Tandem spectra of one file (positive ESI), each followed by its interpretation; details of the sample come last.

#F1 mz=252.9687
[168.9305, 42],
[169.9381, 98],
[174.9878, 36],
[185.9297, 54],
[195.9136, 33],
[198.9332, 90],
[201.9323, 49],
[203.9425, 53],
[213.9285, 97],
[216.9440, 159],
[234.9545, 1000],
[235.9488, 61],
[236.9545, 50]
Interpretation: Reads as inorganic or metal-containing ion. Eluted at 0.0 min.

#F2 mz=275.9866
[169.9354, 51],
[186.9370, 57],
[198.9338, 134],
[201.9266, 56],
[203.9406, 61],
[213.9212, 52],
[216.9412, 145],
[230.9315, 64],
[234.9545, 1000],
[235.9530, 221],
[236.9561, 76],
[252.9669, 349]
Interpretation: Reads as inorganic or metal-containing ion. Eluted at 0.1 min.

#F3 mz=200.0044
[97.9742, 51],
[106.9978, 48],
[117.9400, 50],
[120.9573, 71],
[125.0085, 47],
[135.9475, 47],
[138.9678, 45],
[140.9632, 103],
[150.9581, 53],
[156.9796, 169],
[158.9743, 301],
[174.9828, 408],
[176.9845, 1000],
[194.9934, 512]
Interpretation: Reads as inorganic or metal-containing ion. Eluted at 0.1 min.

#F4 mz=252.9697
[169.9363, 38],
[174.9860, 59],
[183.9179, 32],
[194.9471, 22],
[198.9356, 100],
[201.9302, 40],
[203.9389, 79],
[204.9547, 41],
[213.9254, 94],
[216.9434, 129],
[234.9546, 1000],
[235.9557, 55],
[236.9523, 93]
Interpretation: Reads as inorganic or metal-containing ion. Eluted at 0.1 min.

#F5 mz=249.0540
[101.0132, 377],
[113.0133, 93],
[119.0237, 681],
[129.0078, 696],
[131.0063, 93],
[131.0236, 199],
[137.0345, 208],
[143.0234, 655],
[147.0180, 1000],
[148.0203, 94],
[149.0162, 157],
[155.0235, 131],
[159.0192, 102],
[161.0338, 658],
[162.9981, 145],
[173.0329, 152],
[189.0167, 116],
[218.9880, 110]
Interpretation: Candidate ion formulas, none certain: C8H13N2O5S+ (81% of fragment height). Eluted at 0.3 min.

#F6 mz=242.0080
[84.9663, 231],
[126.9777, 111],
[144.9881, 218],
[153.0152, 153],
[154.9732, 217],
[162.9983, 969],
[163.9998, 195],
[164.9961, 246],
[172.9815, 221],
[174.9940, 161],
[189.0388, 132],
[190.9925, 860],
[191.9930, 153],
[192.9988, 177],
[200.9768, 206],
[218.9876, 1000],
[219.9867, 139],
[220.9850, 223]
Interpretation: Reads as inorganic or metal-containing ion. Eluted at 0.4 min.

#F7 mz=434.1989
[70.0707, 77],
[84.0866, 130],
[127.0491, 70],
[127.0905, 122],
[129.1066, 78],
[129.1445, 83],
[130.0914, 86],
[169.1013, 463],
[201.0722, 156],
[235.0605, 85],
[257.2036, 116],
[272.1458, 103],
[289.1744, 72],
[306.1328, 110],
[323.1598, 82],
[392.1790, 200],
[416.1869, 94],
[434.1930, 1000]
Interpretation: Neutral losses: H2O to 416.1869, C6H10O5 to 272.1458. Eluted at 0.7 min.

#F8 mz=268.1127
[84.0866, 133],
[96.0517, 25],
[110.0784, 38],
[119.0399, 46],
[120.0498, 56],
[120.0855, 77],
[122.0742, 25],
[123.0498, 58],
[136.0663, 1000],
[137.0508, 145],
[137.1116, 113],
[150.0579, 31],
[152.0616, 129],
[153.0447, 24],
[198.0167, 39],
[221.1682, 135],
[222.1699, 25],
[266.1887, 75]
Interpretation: Candidate ion formulas, none certain: C12H18N3O2S+ (56% of fragment height). Eluted at 0.8 min.

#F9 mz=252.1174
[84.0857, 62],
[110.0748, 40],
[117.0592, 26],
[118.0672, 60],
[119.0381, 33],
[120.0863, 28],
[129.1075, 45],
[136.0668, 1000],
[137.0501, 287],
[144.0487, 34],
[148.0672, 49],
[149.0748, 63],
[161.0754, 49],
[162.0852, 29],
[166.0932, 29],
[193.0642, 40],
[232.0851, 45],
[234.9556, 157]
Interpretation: Candidate ion formulas, none certain: C12H18N3OS+ (54% of fragment height). Eluted at 0.8 min.

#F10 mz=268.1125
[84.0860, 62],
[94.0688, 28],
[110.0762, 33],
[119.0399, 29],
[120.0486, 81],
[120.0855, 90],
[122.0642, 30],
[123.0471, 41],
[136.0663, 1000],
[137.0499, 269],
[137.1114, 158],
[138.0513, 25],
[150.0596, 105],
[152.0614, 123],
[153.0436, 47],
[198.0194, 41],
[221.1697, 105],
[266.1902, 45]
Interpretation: Candidate ion formulas, none certain: C12H18N3O2S+ (63% of fragment height). Eluted at 0.8 min.

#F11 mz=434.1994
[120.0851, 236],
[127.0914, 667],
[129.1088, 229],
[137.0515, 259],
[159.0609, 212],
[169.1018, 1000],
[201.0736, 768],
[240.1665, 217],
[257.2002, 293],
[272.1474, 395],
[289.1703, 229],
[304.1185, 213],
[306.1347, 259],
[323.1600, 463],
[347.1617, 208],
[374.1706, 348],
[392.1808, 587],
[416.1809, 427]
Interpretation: Neutral losses: C6H10O5 to 272.1474. Eluted at 0.9 min.

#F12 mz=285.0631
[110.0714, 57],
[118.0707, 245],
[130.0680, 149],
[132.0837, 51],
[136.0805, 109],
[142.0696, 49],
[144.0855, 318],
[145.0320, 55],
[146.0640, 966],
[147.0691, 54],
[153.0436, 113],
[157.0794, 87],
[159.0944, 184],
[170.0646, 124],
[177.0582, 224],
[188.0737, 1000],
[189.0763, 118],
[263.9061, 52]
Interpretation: Ion formula probably C11H14N2O5P+. Much of the strong signal is not assigned to this ion. Eluted at 1.0 min.

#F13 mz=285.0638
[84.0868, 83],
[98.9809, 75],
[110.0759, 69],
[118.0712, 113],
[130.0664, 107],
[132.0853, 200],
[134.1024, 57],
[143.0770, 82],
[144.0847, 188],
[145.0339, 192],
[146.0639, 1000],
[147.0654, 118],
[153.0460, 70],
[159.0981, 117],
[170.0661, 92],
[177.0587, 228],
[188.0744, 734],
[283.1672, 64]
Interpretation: Ion formula probably C11H14N2O5P+. Much of the strong signal is not assigned to this ion. Eluted at 1.1 min.

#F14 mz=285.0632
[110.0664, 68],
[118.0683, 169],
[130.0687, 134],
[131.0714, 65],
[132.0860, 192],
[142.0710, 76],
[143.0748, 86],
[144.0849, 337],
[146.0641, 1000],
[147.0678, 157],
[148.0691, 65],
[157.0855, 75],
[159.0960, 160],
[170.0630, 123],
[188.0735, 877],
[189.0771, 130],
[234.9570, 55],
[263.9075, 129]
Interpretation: Ion formula probably C11H14N2O5P+. Much of the strong signal is not assigned to this ion. Eluted at 1.4 min.

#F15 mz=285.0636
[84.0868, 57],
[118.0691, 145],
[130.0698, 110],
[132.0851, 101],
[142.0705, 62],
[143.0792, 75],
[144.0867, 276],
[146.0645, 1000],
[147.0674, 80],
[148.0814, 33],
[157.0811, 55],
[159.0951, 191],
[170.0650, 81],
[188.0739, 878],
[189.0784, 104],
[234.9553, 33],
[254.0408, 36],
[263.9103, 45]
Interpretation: Ion formula probably C11H14N2O5P+. Much of the strong signal is not assigned to this ion. Eluted at 1.5 min.

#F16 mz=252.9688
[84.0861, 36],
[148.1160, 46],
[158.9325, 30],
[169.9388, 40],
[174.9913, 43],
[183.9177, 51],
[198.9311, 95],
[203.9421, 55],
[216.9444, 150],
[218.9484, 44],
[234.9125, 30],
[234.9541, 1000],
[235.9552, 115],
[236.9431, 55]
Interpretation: Reads as inorganic or metal-containing ion. Eluted at 2.1 min.

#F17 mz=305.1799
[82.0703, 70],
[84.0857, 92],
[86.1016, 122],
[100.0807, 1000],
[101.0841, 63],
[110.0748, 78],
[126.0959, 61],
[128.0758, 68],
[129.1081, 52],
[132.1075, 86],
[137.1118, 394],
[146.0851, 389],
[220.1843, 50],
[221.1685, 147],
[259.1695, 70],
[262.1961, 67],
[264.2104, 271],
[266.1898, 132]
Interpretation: Ion formula probably C14H26NO6+. What was isolated is the M+1 isotope of that ion. Eluted at 2.6 min.

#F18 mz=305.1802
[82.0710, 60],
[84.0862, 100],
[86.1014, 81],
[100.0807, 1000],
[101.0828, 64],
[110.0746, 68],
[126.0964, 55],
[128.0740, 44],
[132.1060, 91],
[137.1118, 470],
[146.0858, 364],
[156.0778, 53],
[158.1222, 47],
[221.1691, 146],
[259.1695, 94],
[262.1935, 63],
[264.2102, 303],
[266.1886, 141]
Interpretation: Ion formula probably C14H26NO6+. What was isolated is the M+1 isotope of that ion. Eluted at 2.6 min.

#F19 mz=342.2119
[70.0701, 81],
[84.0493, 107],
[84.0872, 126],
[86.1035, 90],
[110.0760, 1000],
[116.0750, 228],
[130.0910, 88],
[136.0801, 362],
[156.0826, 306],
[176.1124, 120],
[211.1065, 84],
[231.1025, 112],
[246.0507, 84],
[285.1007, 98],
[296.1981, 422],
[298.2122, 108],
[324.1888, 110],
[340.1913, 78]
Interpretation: Unassigned. Eluted at 2.6 min.

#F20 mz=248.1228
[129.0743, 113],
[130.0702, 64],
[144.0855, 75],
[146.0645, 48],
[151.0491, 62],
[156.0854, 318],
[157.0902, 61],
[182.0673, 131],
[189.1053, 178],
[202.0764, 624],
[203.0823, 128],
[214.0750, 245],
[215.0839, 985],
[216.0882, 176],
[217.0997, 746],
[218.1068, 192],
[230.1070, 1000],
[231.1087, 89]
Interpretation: Reads as metal adduct ion. Eluted at 2.7 min.

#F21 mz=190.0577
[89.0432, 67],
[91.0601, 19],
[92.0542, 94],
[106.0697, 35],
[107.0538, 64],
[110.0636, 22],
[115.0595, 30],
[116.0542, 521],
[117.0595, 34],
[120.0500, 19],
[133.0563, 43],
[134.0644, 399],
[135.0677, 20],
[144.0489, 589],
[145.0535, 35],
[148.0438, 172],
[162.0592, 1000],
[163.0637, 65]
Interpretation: Reads as aluminium adduct ion (AlC10H11O2+). Eluted at 2.8 min.

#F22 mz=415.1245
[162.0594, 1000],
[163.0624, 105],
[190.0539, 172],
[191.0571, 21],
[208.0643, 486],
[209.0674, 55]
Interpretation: Candidate ion formulas, none certain: C14H27N2O8S2+ (100% of fragment height). Eluted at 2.9 min.

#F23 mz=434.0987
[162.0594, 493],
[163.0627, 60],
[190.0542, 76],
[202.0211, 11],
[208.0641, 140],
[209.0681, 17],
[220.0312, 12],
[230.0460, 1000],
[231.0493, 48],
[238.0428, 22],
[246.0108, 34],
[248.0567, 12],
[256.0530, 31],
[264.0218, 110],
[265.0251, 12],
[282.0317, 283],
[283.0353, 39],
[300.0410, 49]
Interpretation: Candidate ion formulas, none certain: C15H21N3O10P+ (100% of fragment height). Eluted at 2.9 min.

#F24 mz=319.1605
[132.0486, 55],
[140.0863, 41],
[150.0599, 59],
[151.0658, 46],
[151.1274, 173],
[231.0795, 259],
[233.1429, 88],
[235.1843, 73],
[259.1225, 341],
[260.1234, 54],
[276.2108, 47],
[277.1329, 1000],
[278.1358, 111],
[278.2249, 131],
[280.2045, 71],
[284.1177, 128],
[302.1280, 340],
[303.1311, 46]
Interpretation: Reads as metal adduct ion. Eluted at 3.0 min.

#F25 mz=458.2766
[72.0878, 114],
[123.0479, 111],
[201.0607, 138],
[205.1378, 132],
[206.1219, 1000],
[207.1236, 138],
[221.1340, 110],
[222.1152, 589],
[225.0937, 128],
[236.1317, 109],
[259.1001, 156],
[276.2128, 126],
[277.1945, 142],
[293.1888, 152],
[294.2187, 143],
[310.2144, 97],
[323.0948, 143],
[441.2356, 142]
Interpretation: Ion formula probably C23H40NO8+. This spectrum alone may not be enough to confirm it. Eluted at 3.4 min.

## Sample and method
Organism: Mus musculus
MS platform: impact
Treatment: Trypanosoma cruzi infection (CL+Luc)
Latitude and longitude as deposited: 32.84 N, 117.26 W
Infection phase: post
Time: day 28 post-infection
Method: LC-MS C18 positive ESI, maXis Impact
Extract: 50% methanol
Health: Chagas disease (infected)
Material: feces
Tags: Chagas, fecal, Trypanosoma cruzi
Repository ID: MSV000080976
